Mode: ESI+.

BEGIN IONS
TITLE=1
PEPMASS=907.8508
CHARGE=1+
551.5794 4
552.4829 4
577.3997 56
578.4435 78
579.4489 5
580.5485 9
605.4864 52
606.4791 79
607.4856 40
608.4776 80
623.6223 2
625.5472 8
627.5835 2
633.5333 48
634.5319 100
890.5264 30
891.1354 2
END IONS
Ion formula probably C57H112NO6+. What was isolated is the M+1 isotope of that ion. It comes off at 1711 s.

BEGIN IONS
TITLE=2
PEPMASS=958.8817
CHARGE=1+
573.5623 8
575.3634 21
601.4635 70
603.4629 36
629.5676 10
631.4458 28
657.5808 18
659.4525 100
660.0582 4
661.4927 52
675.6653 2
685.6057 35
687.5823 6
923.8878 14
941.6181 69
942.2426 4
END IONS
Ion formula probably C61H116NO6+. Some main peaks are unassigned, so the spectrum may be mixed. It comes off at 1725 s.

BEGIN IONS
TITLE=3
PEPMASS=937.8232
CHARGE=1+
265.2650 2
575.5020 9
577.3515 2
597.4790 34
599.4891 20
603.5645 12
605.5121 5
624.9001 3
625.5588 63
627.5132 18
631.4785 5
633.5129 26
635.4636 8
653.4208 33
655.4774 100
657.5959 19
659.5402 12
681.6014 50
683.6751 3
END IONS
Ion formula probably C61H109O6+. Some main peaks are unassigned, so the spectrum may be mixed. It comes off at 1738 s.

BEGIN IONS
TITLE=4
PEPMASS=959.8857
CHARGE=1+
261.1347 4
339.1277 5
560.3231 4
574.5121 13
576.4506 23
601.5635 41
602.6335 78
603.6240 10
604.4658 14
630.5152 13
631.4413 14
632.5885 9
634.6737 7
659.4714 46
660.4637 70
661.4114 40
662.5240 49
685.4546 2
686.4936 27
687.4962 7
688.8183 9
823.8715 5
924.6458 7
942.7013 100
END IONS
Ion formula probably C61H116NO6+. What was isolated is the M+1 isotope of that ion. It comes off at 1742 s.

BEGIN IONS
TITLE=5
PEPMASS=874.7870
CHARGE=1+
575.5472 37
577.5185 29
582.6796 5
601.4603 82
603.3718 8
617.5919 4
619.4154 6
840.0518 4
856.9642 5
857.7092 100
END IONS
Ion formula probably C55H104NO6+. Some main peaks are unassigned, so the spectrum may be mixed. It comes off at 1770 s.

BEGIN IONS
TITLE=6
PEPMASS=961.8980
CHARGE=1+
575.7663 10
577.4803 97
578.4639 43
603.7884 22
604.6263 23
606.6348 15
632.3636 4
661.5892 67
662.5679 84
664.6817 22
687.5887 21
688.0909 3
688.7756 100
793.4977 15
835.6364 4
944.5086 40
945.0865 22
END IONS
Ion formula probably C61H118NO6+. What was isolated is the M+1 isotope of that ion. Confidence 0.73. It comes off at 1791 s.

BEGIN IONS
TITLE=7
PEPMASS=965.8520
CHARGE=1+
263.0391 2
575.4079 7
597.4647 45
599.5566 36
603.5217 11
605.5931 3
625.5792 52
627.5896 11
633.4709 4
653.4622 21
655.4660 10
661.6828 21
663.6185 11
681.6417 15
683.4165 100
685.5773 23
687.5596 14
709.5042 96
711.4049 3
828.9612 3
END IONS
Ion formula probably C63H113O6+. A better scan would help confirm this. Some main peaks are unassigned, so the spectrum may be mixed. It comes off at 1811 s.

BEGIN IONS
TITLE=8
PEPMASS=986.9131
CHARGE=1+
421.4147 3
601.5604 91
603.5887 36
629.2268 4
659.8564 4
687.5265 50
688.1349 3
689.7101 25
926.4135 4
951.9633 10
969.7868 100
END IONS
Ion formula probably C63H120NO6+. It comes off at 1824 s.

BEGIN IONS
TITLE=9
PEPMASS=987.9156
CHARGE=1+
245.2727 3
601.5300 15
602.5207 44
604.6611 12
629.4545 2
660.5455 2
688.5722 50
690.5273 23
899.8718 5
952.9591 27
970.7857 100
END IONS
Ion formula probably C63H120NO6+. What was isolated is the M+1 isotope of that ion. It comes off at 1830 s.

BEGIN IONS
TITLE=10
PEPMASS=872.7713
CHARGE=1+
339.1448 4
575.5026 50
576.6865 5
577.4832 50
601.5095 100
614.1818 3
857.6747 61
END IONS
Ion formula probably C55H102NO6+. Class: Glycerolipids. Confidence 0.78. It comes off at 1835 s.
Fragment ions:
- 577.4832: C36H65O5+
- 575.5026: C37H67O4+

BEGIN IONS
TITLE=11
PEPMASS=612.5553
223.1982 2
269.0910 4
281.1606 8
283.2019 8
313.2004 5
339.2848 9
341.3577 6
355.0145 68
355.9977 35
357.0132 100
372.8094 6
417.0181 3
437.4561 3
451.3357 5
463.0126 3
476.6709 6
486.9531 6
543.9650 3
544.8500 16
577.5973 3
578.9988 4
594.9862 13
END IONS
Ion formula probably C37H74NO5+. Some main peaks are unassigned, so the spectrum may be mixed. It comes off at 1855 s.

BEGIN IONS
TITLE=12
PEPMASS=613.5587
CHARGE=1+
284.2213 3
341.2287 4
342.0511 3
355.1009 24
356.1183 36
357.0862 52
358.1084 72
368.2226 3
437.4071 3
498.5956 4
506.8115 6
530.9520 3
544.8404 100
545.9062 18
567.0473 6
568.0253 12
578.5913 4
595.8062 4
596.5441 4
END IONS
Ion formula probably C37H74NO5+. What was isolated is the M+1 isotope of that ion. It comes off at 1871 s.

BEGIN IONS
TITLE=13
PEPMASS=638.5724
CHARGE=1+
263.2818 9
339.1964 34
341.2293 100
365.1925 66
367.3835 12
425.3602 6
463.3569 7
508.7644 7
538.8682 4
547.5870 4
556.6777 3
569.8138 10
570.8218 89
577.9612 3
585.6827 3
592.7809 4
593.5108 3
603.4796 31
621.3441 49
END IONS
Ion formula probably C39H76NO5+. A better scan would help confirm this. Some main peaks are unassigned, so the spectrum may be mixed. It comes off at 1874 s.

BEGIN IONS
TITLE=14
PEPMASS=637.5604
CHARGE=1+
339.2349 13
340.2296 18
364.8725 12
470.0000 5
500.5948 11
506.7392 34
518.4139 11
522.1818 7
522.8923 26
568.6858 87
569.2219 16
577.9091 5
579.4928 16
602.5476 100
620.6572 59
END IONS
Reads as inorganic or metal-containing ion. Confidence 0.65. It comes off at 1876 s.

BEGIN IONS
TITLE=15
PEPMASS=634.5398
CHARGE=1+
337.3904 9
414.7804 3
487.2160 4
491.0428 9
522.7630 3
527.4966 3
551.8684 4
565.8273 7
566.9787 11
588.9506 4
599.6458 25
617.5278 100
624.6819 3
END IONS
Reads as inorganic or metal-containing ion. Confidence 0.65. It comes off at 1902 s.

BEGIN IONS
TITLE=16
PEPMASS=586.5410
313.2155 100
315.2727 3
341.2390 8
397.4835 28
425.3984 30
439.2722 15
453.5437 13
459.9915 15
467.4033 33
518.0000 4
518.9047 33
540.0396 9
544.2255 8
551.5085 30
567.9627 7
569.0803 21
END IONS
Ion formula probably C35H72NO5+. It comes off at 1907 s.

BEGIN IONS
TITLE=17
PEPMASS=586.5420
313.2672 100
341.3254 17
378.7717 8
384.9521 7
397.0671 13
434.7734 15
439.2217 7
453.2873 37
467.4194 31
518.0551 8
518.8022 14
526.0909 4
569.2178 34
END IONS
Ion formula C35H72NO5+; adduct and structure open. Some main peaks are unassigned, so the spectrum may be mixed. It comes off at 1917 s.

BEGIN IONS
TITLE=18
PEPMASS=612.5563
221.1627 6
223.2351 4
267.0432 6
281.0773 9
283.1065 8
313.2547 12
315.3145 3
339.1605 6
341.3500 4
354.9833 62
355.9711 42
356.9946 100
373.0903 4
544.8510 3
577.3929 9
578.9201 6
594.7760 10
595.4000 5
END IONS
Ion formula probably C37H74NO5+. A better scan would help confirm this. Some main peaks are unassigned, so the spectrum may be mixed. It comes off at 1924 s.

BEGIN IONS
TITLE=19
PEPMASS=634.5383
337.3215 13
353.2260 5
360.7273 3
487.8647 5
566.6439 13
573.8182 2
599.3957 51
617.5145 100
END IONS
Ion formula probably C39H72NO5+. Confidence 0.58. It comes off at 1932 s.
Fragment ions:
- 617.5145: C39H69O5+ (loss of NH3)

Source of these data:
Organism or sample type: Mus musculus
Mass spectrometer: LTQ-FT Thermo Scientific
Sample: genotype: wild type; method: TG positive mode LC-MS, LTQ ion trap; treatment: fasted, normal chow diet; material: hepatocyte lipid droplets
Title: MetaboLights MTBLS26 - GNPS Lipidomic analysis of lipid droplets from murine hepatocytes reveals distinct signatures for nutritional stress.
Tags: murine
Repository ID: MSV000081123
